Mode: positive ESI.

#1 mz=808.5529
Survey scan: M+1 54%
strong (>30%): 331.2634 [C22H35O2+] 335.2581 [C21H35O3+] 387.2894 [C25H39O3+] 667.5299 [C43H71O5+]
medium (5-30%): 81.0700 [C6H9+] 93.0700 [C7H9+] 95.0856 [C7H11+] 107.0856 [C8H11+] 121.1013 [C9H13+] 133.1013 [C10H13+] 175.1482 [C13H19+] 184.0735 [C5H15NO4P+] 351.2532 [C21H35O4+] 611.4671
Identity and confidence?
Ion formula probably C45H79NO9P+. Class: Glycerophospholipids. Estimated probability 0.88. Retention 3.5 min. CE 30.

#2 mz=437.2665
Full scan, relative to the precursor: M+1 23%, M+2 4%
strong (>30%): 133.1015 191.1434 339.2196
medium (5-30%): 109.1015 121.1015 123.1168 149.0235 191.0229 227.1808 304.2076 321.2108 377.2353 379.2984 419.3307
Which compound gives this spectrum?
Ion formula C23H42KO5+; adduct and structure open. Another ion of the same compound would help confirm this. Retention 3.2 min. CE 30.

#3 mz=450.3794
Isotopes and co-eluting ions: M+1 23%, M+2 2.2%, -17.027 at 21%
strong (>30%): 341.3054 [C21H41O3+] 415.3420 [C24H47O5+]
medium (5-30%): 71.0857 [C5H11+] 75.0443 [C3H7O2+] 81.0700 [C6H9+] 83.0857 [C6H11+] 85.1014 [C6H13+] 95.0855 [C7H11+] 97.1014 [C7H13+] 109.1012 [C8H13+] 131.0702 [C6H11O3+] 214.0617 214.0853 267.2692
What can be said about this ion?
Tentatively 3-(2,3-Dihydroxypropoxy)-2-hydroxypropyl stearate, CCCCCCCCCCCCCCCCCC(=O)OCC(O)COCC(O)CO or a related isomer (C24H48O6, [M+NH4]+). Class: Glycerolipids. Estimated probability 0.52. Retention 3.1 min. CE 30.
Structure candidates for C24H48O6 [M+NH4]+, most likely first: 3-(2,3-Dihydroxypropoxy)-2-hydroxypropyl stearate, CCCCCCCCCCCCCCCCCC(=O)OCC(O)COCC(O)CO, p=52% | CCCCCCCCCCCCCCCCCC(=O)OC(CO)COCC(O)CO, p=9% | CC(C)CCCCCCCCCCCCCCC(=O)OCC(O)COCC(O)CO, p=5% | [2-(2,3-dihydroxypropoxy)-3-hydroxypropyl] octadecanoate, CCCCCCCCCCCCCCCCCC(=O)OCC(CO)OCC(O)CO, p=3% | something else, p=31%

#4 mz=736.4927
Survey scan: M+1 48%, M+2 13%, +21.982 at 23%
strong (>30%): 304.2638 [C20H34NO+] 335.2582 [C21H35O3+]
medium (5-30%): 81.0700 [C6H9+] 95.0857 [C7H11+] 595.4736 [C39H63O4+]
What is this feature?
[M+H]+ of C41H70NO8P; probably LNAPE 36:6|LNAPE 18:3/N-18:3, CCC=CCC=CCC=CCCCCCCCC(=O)NCCOP(=O)(O)OCC(O)COC(=O)CCCCCCCC=CCC=CCC=CCC or a near isomer. Estimated probability 0.79. Retention 3.3 min. CE 30.
Structure candidates for C41H70NO8P [M+H]+, most likely first: LNAPE 36:6|LNAPE 18:3/N-18:3, CCC=CCC=CCC=CCCCCCCCC(=O)NCCOP(=O)(O)OCC(O)COC(=O)CCCCCCCC=CCC=CCC=CCC, p=79% | something else, p=21%

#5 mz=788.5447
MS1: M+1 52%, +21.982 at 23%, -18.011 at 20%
strong (>30%): 317.2478 [C21H33O2+] 373.2740 [C24H37O3+] 629.5144 [C40H69O5+] 647.5250 [C40H71O6+]
medium (5-30%): 71.0857 [C5H11+] 81.0700 [C6H9+] 95.0856 [C7H11+] 165.1276 [C11H17O+] 289.2527 [C20H33O+] 313.2740 [C19H37O3+] 335.2582 [C21H35O3+] 355.2635 [C24H35O2+] 360.2903 [C23H38NO2+] 391.2844 [C24H39O4+]
Best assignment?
Ion formula probably C42H79NO10P+. Class: Glycerophospholipids. Estimated probability 0.82. Retention 3.7 min. CE 30.

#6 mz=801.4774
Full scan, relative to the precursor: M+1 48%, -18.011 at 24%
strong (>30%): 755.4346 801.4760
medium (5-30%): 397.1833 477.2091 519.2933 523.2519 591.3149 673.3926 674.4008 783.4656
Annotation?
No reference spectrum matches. No confident formula. Precursor loses H2O to 783.4656, C2H6O to 755.4346. Retention 3.0 min. CE 30.

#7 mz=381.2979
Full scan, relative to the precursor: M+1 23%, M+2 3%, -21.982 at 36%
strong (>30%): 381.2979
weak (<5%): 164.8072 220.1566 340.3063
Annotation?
Ion formula C21H42NaO4+; adduct and structure open. Another ion of the same compound would help confirm this. Retention 3.3 min. CE 30.

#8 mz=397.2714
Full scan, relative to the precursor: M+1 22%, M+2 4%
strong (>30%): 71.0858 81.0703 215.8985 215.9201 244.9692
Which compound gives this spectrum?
Ion formula C21H42KO4+; adduct and structure open. Another ion of the same compound would help confirm this. Retention 3.3 min. CE 30.

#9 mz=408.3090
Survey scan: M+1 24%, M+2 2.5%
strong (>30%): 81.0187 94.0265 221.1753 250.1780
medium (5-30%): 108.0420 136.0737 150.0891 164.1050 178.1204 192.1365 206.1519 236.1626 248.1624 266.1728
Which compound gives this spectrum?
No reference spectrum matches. Formula candidates: C22H43NNaO4+ 0.08. Retention 2.8 min. CE 30.

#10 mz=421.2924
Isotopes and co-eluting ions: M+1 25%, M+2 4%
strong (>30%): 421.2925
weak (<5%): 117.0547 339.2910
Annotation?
Ion formula C23H42NaO5+; adduct and structure open. Another ion of the same compound would help confirm this. Retention 3.2 min. CE 30.

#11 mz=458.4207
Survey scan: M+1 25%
strong (>30%): 88.1122 [C5H14N+]
Best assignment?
Ion formula C27H56NO4+; adduct and structure open. Estimated probability 0.92. Retention 3.5 min. CE 30.

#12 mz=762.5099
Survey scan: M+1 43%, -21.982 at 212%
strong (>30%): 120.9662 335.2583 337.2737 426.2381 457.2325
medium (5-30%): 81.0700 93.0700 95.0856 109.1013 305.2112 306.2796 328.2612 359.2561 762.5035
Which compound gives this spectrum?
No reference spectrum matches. No confident formula. Fragments with one fitting formula: 109.1013 C8H13+, 95.0856 C7H11+, 93.0700 C7H9+, 81.0700 C6H9+. Retention 3.8 min. CE 30.

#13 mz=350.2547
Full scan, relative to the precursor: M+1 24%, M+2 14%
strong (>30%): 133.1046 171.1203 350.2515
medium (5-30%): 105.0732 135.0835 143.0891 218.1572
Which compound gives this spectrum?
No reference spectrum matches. Formula candidates: C18H40NOS2+ 0.24. Retention 2.7 min. CE 30.

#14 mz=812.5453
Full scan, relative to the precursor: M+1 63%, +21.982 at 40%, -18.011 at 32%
strong (>30%): 317.2478 [C21H33O2+] 373.2740 [C24H37O3+] 653.5146 [C42H69O5+] 671.5256 [C42H71O6+]
medium (5-30%): 81.0700 [C6H9+] 93.0699 [C7H9+] 95.0857 [C7H11+] 99.0806 [C6H11O+] 109.1013 [C8H13+] 165.1276 [C11H17O+] 184.0735 [C5H15NO4P+] 289.2528 [C20H33O+] 335.2584 [C21H35O3+] 355.2632 [C24H35O2+]
What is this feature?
Ion formula probably C44H79NO10P+. Estimated probability 0.86. Retention 3.5 min. CE 30.

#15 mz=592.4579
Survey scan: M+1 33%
strong (>30%): 83.0856 [C6H11+] 395.3671 [C29H47+]
medium (5-30%): 81.0700 [C6H9+] 85.0284 [C4H5O2+] 97.1010 [C7H13+] 139.1484 [C10H19+] 147.1166 [C11H15+] 255.2106 [C19H27+] 297.2583 [C22H33+] 311.2735 [C23H35+]
weak (<5%): 161.1324 [C12H17+]
Identity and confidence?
Tentatively Stigmasterol glucoside, CCC(C=CC(C)C1CCC2C3CC=C4CC(OC5OC(CO)C(O)C(O)C5O)CCC4(C)C3CCC12C)C(C)C or a related isomer (C35H58O6, [M+NH4]+). Class: Steroids and steroid derivatives. Estimated probability 0.63. Retention 3.8 min. CE 30.
Structure candidates for C35H58O6 [M+NH4]+, most likely first: Stigmasterol glucoside, CCC(C=CC(C)C1CCC2C3CC=C4CC(OC5OC(CO)C(O)C(O)C5O)CCC4(C)C3CCC12C)C(C)C, p=63% | something else, p=37%

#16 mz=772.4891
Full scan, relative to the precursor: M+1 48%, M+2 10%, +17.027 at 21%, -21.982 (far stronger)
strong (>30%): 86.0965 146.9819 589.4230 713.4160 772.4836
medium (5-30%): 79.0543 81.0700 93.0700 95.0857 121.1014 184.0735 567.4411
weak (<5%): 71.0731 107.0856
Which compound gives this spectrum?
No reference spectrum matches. No confident formula. Precursor loses C3H9N to 713.4160. Fragments with one fitting formula: 121.1014 C9H13+, 95.0857 C7H11+, 93.0700 C7H9+, 86.0965 C5H12N+, 81.0700 C6H9+, 79.0543 C6H7+. Retention 3.5 min. CE 30.

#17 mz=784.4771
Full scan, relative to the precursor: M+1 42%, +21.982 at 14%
strong (>30%): 137.0599 [C8H9O2+] 277.1802 [C17H25O3+] 611.4309 [C38H59O6+] 643.4574 [C39H63O7+]
medium (5-30%): 81.0700 [C6H9+] 111.0442 [C6H7O2+] 135.1169 [C10H15+] 203.1796 [C15H23+] 231.1747 [C16H23O+] 249.1854 [C16H25O2+] 295.1912 [C17H27O4+] 320.2226 [C19H30NO3+] 752.4506 [C40H67NO10P+] 784.4747 [precursor]
Identity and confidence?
C41H71NO11P+; most likely C41H70NO11P as [M+H]+. No structure assigned. Class: Glycerophospholipids. Another ion of the same compound would help confirm this. Estimated probability 0.81. Retention 2.7 min. CE 30.

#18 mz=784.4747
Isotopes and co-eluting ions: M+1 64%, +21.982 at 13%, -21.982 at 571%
strong (>30%): 643.4548 [C37H64NaO7+] 784.4739 [precursor]
medium (5-30%): 611.4287 661.4657 741.4317 [C37H67NaO11P+]
weak (<5%): 349.1986 [C18H30NaO5+]
Best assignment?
C39H72NNaO11P+; most likely C39H72NO11P as [M+Na]+. No structure assigned. Class: Glycerophospholipids. Estimated probability 0.97. Retention 3.2 min. CE 30.
Structure candidates for C39H72NO11P [M+Na]+, most likely first: CCCCCCCCCCCCCCCC(=O)OC(COC(=O)CC=CCC1C(O)CC(O)C1C=CC(O)CCCCC)COP(=O)(O)OCCN, p=15% | CCCCCCCCCCCCCCCC(=O)OCC(COP(=O)(O)OCCN)OC(=O)CC=CCC1C(O)CC(O)C1C=CC(O)CCCCC, p=9% | something else, p=76%

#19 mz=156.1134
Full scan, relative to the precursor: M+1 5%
strong (>30%): 111.0918 [C6H11N2+]
medium (5-30%): 84.0809 [C5H10N+] 112.0756 [C6H10NO+] 156.1135 [precursor]
Identity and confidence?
C7H14N3O+; most likely C7H13N3O as [M+H]+. No structure assigned. Class: Carboxylic acids and derivatives. Estimated probability 0.71. Retention 2.7 min. CE 30.

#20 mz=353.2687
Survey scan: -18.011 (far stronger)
strong (>30%): 81.0700 [C6H9+] 95.0856 [C7H11+] 243.2110 [C18H27+] 261.2214 [C18H29O+] 353.2699 [precursor]
medium (5-30%): 93.0699 [C7H9+] 107.0856 [C8H11+] 109.1014 [C8H13+] 121.1012 [C9H13+] 123.1171 [C9H15+] 135.1170 [C10H15+] 149.1328 [C11H17+] 163.1487 [C12H19+] 173.1329 [C13H17+]
Best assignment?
A weak lead: MG 18:3, C21H36O4, [M+H]+. Estimated probability 0.57. Retention 3.9 min. CE 30.

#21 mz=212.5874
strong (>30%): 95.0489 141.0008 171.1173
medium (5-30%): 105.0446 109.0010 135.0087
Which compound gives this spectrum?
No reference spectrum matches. No confident formula. The spectrum may be mixed. Retention 3.9 min. CE 30.

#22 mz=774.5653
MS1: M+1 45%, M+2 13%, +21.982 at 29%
strong (>30%): 184.0735 [C5H15NO4P+]
medium (5-30%): 86.0965 [C5H12N+] 756.5544 [C42H79NO8P+]
weak (<5%): 124.9999 [C2H6O4P+]
What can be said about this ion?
Probably PC 34:2;O, C42H80NO9P, as [M+H]+. Estimated probability 0.87. Retention 3.6 min. CE 30.

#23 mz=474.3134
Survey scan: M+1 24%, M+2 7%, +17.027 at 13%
strong (>30%): 306.1255 [C16H21NO3P+] 362.1881 [C20H29NO3P+] 418.2507 [C24H37NO3P+]
medium (5-30%): 250.0630 [C12H13NO3P+] 474.3133 [precursor]
What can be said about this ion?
Ion formula probably C28H45NO3P+. Estimated probability 0.72. Retention 3.1 min. CE 30.
Structure candidates for C28H44NO3P [M+H]+, most likely first: CC(C)(C)c1ccc(OP(N)(=O)Oc2ccc(C(C)(C)C)cc2C(C)(C)C)c(C(C)(C)C)c1 (in silico), p=18% | something else, p=82%

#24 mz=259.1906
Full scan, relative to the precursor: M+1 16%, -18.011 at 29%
strong (>30%): 101.0599 [C5H9O2+] 111.0442 [C6H7O2+] 129.0547 [C6H9O3+] 147.0653 [C6H11O4+]
medium (5-30%): 71.0857 [C5H11+] 83.0493 [C5H7O+]
Which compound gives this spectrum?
[M+H]+ of C14H26O4; probably Mono(2-ethylhexyl) adipate, CCCCC(CC)COC(=O)CCCCC(=O)O or a near isomer. Class: Fatty Acyls. Estimated probability 0.83. Retention 3.5 min. CE 30.
Structure candidates for C14H26O4 [M+H]+, most likely first: Mono(2-ethylhexyl) adipate, CCCCC(CC)COC(=O)CCCCC(=O)O, p=40% | Diisobutyl adipate, CC(C)COC(=O)CCCCC(=O)OCC(C)C, p=4% | something else, p=56%

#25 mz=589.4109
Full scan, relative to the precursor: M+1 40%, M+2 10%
strong (>30%): 177.0547 [C10H9O3+]
medium (5-30%): 145.0285 [C9H5O2+] 589.4088 [precursor]
What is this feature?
Ion formula probably C35H57O7+. Estimated probability 0.80. Retention 3.3 min. CE 30.

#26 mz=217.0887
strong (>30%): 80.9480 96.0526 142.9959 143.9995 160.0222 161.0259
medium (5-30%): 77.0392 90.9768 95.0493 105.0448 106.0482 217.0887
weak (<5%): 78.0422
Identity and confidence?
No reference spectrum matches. No confident formula. Precursor loses C4H8 to 161.0259. Fragments with one fitting formula: 95.0493 C6H7O+. Retention 2.8 min. CE 30.

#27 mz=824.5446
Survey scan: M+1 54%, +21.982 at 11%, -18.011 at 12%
strong (>30%): 184.0735 [C5H15NO4P+]
medium (5-30%): 86.0965 [C5H12N+] 806.5338 [C45H77NO9P+]
What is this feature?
Ion formula probably C45H79NO10P+. Retention 2.9 min. CE 30.

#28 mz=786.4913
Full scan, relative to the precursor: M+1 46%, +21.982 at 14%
strong (>30%): 137.0598 [C8H9O2+] 277.1800 [C17H25O3+] 613.4464 645.4727 [C39H65O7+]
medium (5-30%): 81.0700 [C6H9+] 95.0856 [C7H11+] 111.0441 [C6H7O2+] 203.1796 [C15H23+] 231.1745 [C16H23O+] 249.1850 [C16H25O2+] 295.1905 [C17H27O4+] 320.2221 [C19H30NO3+] 754.4661 [C40H69NO10P+] 786.4855 [precursor]
Which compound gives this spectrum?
Ion formula probably C41H73NO11P+. Class: Glycerophospholipids. Another ion of the same compound would help confirm this. Estimated probability 0.87. Retention 3.0 min. CE 30.

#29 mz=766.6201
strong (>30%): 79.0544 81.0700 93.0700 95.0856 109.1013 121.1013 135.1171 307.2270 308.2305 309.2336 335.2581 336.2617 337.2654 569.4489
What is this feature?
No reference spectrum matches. No confident formula. Fragments with one fitting formula: 135.1171 C10H15+, 121.1013 C9H13+, 109.1013 C8H13+, 95.0856 C7H11+, 93.0700 C7H9+, 81.0700 C6H9+, 79.0544 C6H7+. The spectrum may be mixed. Retention 3.9 min. CE 30.

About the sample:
Organism: Arabidopsis thaliana
Mass spectrometer: Thermo Q Exactive HF hybrid Orbitrap
Material: plant tissue
Method: lipidomics, CSH C18, positive mode
Data set: Arabidopsis Nit1 knockout metabolomics
